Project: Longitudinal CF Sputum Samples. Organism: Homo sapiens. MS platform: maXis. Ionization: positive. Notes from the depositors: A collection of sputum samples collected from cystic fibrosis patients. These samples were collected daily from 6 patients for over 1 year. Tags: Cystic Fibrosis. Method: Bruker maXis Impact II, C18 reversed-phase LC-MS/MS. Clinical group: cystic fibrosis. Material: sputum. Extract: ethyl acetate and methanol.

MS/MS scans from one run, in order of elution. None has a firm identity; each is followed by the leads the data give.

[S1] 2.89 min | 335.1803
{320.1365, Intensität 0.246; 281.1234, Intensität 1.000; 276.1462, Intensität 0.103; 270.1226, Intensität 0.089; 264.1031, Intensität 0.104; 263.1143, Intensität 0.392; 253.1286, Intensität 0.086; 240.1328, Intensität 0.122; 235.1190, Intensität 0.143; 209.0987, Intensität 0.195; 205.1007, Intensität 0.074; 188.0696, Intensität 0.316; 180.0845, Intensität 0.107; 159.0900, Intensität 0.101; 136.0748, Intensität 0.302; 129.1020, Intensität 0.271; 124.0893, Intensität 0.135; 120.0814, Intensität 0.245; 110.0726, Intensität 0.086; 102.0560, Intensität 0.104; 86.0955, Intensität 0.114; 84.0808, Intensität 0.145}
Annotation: By mass alone: 129.1020 C6H13N2O+, 84.0808 C5H10N+. Formula: undetermined. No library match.

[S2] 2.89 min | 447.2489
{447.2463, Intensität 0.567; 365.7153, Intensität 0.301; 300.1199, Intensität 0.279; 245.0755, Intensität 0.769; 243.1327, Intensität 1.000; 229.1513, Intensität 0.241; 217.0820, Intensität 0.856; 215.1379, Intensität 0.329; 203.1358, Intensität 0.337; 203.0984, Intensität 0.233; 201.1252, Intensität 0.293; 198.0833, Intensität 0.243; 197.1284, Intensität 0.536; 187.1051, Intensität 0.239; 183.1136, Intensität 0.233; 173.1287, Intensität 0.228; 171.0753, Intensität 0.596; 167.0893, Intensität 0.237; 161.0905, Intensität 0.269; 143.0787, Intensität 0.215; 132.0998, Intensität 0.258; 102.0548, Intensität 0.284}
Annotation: By mass alone: 171.0753 C7H11N2O3+, 102.0548 C4H8NO2+. Formula: undetermined. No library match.

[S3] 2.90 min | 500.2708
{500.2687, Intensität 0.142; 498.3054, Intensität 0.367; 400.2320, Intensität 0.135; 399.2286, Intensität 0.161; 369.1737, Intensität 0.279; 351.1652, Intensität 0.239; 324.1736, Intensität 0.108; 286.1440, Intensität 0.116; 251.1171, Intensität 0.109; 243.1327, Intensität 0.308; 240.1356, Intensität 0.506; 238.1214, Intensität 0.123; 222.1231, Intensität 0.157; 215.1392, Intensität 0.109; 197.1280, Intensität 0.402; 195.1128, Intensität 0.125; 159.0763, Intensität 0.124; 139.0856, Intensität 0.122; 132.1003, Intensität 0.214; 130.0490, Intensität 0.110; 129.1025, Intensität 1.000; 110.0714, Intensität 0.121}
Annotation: Ion formula probably C22H38N5O8+. Confidence 0.54.
Peak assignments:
  m/z 500.2687 C22H38N5O8+ precursor
  m/z 351.1652 C16H23N4O5+ loss of C6H15NO3
  m/z 251.1171 C16H15N2O+
  m/z 243.1327 C11H19N2O4+
  m/z 238.1214 C16H16NO+
  m/z 222.1231 C11H16N3O2+
  m/z 215.1392 C10H19N2O3+
  m/z 197.1280 C10H17N2O2+
  m/z 195.1128 C10H15N2O2+
  m/z 159.0763 C6H11N2O3+
  m/z 139.0856 C7H11N2O+
  m/z 130.0490 C5H8NO3+
  m/z 129.1025 C6H13N2O+
  m/z 110.0714 C5H8N3+

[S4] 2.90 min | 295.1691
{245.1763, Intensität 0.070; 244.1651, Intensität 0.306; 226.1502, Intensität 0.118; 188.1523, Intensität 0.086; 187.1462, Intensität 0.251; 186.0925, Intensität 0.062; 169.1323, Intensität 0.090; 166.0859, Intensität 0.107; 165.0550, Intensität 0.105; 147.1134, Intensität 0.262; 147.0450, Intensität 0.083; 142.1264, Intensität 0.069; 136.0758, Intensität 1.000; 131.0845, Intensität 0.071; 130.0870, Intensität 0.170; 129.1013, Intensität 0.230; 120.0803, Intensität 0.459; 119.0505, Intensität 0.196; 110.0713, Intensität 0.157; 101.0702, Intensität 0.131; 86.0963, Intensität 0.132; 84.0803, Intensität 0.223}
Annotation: By mass alone: 129.1013 C6H13N2O+, 120.0803 C8H10N+, 110.0713 C5H8N3+, 101.0702 C4H9N2O+, 86.0963 C5H12N+, 84.0803 C5H10N+. Formula: undetermined. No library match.

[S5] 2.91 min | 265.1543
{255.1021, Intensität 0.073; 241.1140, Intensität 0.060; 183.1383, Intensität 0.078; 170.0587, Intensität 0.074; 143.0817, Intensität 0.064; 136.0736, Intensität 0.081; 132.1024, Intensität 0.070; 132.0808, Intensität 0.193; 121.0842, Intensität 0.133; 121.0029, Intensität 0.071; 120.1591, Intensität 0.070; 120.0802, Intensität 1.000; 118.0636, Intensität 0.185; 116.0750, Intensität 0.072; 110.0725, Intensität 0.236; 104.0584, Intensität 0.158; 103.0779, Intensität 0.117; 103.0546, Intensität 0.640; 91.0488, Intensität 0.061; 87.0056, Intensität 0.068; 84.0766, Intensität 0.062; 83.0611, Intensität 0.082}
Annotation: C14H21N2O3+; most likely C14H20N2O3 as [M+H]+. No structure assigned. Confidence 0.80.
Peak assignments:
  m/z 170.0587 C11H8NO+ loss of C3H13NO2
  m/z 143.0817 C6H11N2O2+ loss of C8H10O
  m/z 132.1024 C6H14NO2+ loss of C8H7NO
  m/z 132.0808 C9H10N+ loss of C5H11NO3
  m/z 120.0802 C8H10N+ loss of C6H11NO3
  m/z 103.0546 C8H7+ loss of C6H14N2O3
  m/z 83.0611 C4H7N2+ loss of C10H14O3

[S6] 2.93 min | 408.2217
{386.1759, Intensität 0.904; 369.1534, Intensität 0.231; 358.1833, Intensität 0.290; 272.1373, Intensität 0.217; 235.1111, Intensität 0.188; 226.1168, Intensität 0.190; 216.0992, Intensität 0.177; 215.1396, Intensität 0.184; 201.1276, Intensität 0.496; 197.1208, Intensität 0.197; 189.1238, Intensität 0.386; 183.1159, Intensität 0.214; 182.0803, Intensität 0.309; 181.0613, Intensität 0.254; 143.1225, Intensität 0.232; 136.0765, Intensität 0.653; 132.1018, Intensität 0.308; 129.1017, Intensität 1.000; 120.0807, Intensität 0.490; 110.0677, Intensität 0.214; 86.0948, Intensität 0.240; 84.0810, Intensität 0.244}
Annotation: By mass alone: 132.1018 C6H14NO2+, 129.1017 C6H13N2O+, 120.0807 C8H10N+, 84.0810 C5H10N+. Formula: undetermined. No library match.

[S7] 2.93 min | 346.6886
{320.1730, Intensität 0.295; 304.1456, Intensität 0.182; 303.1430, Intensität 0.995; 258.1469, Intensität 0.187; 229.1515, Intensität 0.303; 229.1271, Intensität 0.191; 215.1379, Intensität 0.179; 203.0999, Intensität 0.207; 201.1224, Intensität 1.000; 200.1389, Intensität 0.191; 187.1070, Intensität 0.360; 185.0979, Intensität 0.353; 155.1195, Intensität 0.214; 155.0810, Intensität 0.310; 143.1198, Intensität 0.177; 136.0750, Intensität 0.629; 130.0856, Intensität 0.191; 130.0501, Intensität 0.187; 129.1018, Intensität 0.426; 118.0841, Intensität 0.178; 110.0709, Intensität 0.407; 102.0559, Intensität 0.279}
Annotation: By mass alone: 136.0750 C8H10NO+, 130.0856 C6H12NO2+, 129.1018 C6H13N2O+, 110.0709 C5H8N3+. Formula: undetermined. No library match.

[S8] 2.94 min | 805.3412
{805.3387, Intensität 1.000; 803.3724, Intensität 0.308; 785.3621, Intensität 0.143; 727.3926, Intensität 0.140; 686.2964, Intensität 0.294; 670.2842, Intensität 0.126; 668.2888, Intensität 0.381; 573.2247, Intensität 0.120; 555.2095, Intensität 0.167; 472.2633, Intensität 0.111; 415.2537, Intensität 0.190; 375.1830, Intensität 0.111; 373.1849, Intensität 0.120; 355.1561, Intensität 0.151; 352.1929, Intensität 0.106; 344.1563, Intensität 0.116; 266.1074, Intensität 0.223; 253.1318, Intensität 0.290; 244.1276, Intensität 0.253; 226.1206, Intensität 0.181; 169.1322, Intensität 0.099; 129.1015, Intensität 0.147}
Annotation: By mass alone: 129.1015 C6H13N2O+. Formula: undetermined. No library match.

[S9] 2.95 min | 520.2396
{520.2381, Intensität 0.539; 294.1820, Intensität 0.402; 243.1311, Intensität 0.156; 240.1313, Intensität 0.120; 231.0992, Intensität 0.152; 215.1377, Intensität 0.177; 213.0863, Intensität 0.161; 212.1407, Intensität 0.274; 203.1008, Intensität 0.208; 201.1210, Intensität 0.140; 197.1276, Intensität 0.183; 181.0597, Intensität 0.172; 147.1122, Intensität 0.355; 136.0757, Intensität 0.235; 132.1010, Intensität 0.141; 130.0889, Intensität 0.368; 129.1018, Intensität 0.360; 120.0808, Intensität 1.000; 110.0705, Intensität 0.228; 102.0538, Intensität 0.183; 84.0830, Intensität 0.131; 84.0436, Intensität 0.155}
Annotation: By mass alone: 147.1122 C6H15N2O2+, 132.1010 C6H14NO2+, 129.1018 C6H13N2O+, 120.0808 C8H10N+, 110.0705 C5H8N3+, 84.0436 C4H6NO+. Formula: undetermined. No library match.

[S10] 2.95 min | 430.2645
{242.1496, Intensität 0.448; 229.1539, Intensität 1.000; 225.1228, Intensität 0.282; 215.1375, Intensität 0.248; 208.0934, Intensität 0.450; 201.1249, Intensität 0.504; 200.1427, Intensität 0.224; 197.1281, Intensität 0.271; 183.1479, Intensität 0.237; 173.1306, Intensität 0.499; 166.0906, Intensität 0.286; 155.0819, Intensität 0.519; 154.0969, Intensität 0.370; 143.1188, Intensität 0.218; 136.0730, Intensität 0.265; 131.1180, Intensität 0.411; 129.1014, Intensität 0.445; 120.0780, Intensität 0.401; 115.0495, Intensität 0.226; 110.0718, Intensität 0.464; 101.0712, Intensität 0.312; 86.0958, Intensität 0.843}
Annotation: By mass alone: 154.0969 C7H12N3O+, 129.1014 C6H13N2O+, 115.0495 C4H7N2O2+, 86.0958 C5H12N+. Formula: undetermined. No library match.

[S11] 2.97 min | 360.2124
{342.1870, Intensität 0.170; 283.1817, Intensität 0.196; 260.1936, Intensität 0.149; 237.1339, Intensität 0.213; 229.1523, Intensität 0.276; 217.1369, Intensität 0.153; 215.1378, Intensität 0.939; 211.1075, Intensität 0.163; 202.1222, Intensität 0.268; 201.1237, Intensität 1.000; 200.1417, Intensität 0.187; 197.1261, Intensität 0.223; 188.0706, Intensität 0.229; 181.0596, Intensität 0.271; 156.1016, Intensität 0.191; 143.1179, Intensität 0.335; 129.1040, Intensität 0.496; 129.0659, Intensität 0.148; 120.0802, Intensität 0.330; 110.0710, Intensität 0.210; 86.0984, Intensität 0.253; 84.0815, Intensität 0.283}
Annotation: Ion formula probably C16H30N3O6+. This scan alone may not settle the call.

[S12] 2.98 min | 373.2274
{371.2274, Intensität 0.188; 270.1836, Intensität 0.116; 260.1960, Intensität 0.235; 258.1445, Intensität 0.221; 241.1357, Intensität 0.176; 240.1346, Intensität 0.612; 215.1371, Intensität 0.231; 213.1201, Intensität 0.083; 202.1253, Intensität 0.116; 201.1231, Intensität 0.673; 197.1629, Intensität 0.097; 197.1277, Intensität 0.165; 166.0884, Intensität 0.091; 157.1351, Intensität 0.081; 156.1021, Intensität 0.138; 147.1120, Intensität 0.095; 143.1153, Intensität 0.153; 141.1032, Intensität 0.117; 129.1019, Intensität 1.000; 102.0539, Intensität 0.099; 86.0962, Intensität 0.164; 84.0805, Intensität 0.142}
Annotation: By mass alone: 147.1120 C6H15N2O2+, 129.1019 C6H13N2O+, 86.0962 C5H12N+, 84.0805 C5H10N+. Formula: undetermined. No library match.

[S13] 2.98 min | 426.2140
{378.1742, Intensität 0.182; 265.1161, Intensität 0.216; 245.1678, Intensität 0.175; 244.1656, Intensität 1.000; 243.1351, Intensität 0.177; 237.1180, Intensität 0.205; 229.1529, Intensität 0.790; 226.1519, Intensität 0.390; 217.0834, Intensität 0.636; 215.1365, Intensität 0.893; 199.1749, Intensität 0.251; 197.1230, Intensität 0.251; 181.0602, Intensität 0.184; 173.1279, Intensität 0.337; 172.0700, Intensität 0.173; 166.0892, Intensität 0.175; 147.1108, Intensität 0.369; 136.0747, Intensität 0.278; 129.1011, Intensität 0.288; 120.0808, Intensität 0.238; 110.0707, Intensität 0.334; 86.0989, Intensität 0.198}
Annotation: By mass alone: 173.1279 C8H17N2O2+, 136.0747 C8H10NO+, 120.0808 C8H10N+, 110.0707 C5H8N3+. Formula: undetermined. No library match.

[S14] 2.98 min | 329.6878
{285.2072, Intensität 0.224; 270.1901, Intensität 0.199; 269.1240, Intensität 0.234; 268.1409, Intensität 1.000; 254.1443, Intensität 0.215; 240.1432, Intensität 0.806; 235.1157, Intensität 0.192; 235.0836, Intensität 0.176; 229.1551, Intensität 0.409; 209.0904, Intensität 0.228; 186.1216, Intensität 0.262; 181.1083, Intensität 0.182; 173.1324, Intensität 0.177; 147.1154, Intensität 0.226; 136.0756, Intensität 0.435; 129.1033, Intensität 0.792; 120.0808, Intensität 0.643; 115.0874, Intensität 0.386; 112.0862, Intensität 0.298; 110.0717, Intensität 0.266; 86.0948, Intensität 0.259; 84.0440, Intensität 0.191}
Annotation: By mass alone: 120.0808 C8H10N+, 112.0862 C5H10N3+, 84.0440 C4H6NO+. Formula: undetermined. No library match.

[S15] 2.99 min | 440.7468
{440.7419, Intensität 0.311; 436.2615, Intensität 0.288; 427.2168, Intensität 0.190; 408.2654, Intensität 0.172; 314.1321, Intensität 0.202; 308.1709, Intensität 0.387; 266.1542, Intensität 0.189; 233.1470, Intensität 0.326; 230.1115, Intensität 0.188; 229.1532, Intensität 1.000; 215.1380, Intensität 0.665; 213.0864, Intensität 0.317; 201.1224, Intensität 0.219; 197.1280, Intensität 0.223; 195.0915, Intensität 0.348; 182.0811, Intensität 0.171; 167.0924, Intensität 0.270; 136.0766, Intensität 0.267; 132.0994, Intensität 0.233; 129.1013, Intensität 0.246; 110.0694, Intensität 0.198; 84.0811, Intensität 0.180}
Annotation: By mass alone: 167.0924 C7H11N4O+, 129.1013 C6H13N2O+. Formula: undetermined. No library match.

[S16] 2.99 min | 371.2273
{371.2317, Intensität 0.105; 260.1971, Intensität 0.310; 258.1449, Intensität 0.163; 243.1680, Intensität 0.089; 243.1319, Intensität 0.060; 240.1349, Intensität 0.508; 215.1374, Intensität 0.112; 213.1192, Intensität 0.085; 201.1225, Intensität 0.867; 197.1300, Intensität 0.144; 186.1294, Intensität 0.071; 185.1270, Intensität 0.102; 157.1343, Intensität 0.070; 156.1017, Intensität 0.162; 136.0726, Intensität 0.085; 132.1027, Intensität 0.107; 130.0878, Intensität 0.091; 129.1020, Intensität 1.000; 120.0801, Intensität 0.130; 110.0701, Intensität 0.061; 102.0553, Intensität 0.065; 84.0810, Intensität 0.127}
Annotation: The ion is C17H31N4O5+. This scan alone may not settle the call. Confidence 0.92.
Peak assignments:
  m/z 371.2317 C17H31N4O5+ precursor
  m/z 240.1349 C13H20O4+•
  m/z 215.1374 C10H19N2O3+ loss of C7H12N2O2
  m/z 213.1192 C5H17N4O5+ loss of C12H14
  m/z 201.1225 C9H17N2O3+ loss of C8H14N2O2
  m/z 185.1270 C9H17N2O2+ loss of C8H14N2O3
  m/z 156.1017 C8H14NO2+
  m/z 129.1020 C6H13N2O+
  m/z 120.0801 C8H10N+
  m/z 110.0701 C5H8N3+
  m/z 102.0553 C4H8NO2+
  m/z 84.0810 C5H10N+
Candidates, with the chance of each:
  Glu-Lys-Leu, CC(C)CC(NC(=O)C(CCCCN)NC(=O)C(N)CCC(=O)O)C(=O)O as [M+H-H2O]+, p=4%
  CC(C)CC(NC(=O)C(CCCCN)NC(=O)C1CCC(=O)N1)C(=O)O as [M+H]+ (in silico), p=3%
  Glu-Lys-Ile, CCC(C)C(NC(=O)C(CCCCN)NC(=O)C(N)CCC(=O)O)C(=O)O as [M+H-H2O]+, p=3%
  none of these, p=90%

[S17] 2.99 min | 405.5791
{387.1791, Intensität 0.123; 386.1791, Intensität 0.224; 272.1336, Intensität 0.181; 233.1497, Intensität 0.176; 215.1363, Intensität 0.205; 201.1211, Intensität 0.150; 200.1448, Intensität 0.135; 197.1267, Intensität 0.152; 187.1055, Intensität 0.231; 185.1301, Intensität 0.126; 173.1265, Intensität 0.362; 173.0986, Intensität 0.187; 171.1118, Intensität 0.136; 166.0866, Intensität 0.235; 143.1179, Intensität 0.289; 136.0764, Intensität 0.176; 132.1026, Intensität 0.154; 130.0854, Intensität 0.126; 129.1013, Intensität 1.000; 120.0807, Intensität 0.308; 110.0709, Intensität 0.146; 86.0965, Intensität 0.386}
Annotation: By mass alone: 171.1118 C8H15N2O2+, 130.0854 C6H12NO2+, 129.1013 C6H13N2O+, 120.0807 C8H10N+, 110.0709 C5H8N3+, 86.0965 C5H12N+. Formula: undetermined. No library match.

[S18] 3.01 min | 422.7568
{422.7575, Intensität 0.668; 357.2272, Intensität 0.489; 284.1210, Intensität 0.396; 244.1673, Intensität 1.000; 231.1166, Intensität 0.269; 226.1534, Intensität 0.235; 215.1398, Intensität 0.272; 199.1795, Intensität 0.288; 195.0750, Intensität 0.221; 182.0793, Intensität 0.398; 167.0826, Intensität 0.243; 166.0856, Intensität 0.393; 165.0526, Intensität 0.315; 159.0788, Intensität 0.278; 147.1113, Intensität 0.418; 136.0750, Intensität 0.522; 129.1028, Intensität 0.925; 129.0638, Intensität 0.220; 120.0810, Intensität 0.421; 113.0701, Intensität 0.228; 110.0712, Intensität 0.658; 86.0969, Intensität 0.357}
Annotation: By mass alone: 166.0856 C9H12NO2+, 136.0750 C8H10NO+, 113.0701 C5H9N2O+, 110.0712 C5H8N3+. Formula: undetermined. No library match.

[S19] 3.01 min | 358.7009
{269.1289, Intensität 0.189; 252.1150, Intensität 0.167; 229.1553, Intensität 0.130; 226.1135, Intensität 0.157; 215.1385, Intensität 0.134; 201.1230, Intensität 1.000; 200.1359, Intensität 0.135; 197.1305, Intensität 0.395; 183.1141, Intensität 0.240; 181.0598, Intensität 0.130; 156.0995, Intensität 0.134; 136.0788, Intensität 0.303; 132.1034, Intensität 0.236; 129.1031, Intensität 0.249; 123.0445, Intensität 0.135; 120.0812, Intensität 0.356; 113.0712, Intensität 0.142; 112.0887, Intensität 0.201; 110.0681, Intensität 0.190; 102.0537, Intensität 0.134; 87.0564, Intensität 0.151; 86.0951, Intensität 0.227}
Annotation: Formula: undetermined. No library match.

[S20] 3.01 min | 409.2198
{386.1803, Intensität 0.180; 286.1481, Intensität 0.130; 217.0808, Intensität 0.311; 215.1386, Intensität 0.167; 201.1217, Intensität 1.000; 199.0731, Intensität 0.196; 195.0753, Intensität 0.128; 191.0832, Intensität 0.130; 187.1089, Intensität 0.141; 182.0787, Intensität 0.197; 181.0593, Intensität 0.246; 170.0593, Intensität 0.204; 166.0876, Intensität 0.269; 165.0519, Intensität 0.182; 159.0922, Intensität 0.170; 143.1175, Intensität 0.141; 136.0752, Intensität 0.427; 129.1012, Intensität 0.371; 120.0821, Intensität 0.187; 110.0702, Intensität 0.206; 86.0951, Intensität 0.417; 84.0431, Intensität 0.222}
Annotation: By mass alone: 143.1175 C7H15N2O+, 136.0752 C8H10NO+. Formula: undetermined. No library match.

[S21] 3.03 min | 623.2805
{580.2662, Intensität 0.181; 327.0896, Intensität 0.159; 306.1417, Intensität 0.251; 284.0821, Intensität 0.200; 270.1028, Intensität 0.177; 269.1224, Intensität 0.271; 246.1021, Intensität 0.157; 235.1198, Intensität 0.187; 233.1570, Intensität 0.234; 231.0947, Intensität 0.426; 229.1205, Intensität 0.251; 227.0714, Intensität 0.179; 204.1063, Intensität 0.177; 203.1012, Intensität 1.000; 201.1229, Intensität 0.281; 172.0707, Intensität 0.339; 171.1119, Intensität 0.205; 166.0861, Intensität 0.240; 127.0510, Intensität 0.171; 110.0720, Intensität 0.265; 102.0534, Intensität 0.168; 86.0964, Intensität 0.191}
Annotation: By mass alone: 172.0707 C6H10N3O3+, 171.1119 C8H15N2O2+, 166.0861 C9H12NO2+, 86.0964 C5H12N+. Formula: undetermined. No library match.

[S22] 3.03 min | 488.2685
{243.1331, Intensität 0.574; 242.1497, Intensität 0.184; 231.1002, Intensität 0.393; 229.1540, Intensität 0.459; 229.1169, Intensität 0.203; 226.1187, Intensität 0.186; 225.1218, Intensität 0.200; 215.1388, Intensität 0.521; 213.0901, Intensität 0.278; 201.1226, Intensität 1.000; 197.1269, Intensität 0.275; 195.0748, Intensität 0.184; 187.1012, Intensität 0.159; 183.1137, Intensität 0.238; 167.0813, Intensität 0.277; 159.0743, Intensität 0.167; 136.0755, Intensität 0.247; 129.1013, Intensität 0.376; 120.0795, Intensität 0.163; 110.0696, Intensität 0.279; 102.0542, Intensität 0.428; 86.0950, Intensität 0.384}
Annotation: By mass alone: 167.0813 C8H11N2O2+, 136.0755 C8H10NO+, 102.0542 C4H8NO2+. Formula: undetermined. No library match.
